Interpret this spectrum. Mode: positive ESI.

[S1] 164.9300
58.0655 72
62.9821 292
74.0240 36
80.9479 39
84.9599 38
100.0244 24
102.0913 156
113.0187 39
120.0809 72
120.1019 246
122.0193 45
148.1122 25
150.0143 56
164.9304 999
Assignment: No confident formula. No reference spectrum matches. Observed at 17 s.

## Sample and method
Acquired on: Q Exactive
Study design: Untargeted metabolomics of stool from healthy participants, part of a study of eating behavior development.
Method: C18 RP-UHPLC, Q Exactive, positive mode
Run type: blank
Project: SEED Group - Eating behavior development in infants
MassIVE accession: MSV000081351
